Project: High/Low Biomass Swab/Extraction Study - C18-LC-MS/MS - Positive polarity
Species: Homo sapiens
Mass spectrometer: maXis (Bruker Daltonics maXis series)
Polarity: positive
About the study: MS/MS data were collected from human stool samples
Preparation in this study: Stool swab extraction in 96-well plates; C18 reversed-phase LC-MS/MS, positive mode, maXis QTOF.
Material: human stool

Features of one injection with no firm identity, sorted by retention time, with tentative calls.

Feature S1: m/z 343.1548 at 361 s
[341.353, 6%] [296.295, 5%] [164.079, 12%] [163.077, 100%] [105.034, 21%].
Peaks explained: 163.077 C10H11O2+, 105.034 C7H5O+. [M+H]+ of C20H22O5; probably Di(propylene glycol) dibenzoate, CC(COCC(C)OC(=O)c1ccccc1)OC(=O)c1ccccc1 or a near isomer. Likely class: Benzene and substituted derivatives. Confidence 0.84.
Ranked candidates for C20H22O5 [M+H]+: 0.33 Di(propylene glycol) dibenzoate, CC(COCC(C)OC(=O)c1ccccc1)OC(=O)c1ccccc1; 0.11 2-(2-benzoyloxypropoxy)propyl benzoate, CC(COC(=O)c1ccccc1)OCC(C)OC(=O)c1ccccc1; 0.10 3-(3-benzoyloxypropoxy)propyl benzoate, O=C(OCCCOCCCOC(=O)c1ccccc1)c1ccccc1; 0.09 2-(1-benzoyloxypropan-2-yloxy)propyl benzoate, CC(COC(=O)c1ccccc1)OC(C)COC(=O)c1ccccc1; 0.37 something else

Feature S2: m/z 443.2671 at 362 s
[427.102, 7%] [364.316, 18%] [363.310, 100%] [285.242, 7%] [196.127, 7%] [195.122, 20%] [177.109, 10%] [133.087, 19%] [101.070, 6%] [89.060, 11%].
Neutral losses: SO3 to 363.310. Fragment formulas: 363.310 C20H43O5+, 285.242 C17H33O3+, 133.087 C6H13O3+, 89.060 C4H9O2+. Tentatively CCCCCCCCCCCCOCCOCCOCCOCCOS(=O)(=O)O or a related isomer (C20H42O8S, [M+H]+). Confidence 0.69.
Ranked candidates for C20H42O8S [M+H]+: 0.69 CCCCCCCCCCCCOCCOCCOCCOCCOS(=O)(=O)O; 0.31 something else

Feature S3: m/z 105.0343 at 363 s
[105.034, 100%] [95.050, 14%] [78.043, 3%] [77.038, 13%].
C7H5O+; most likely C7H4O as [M+H]+. No structure assigned.
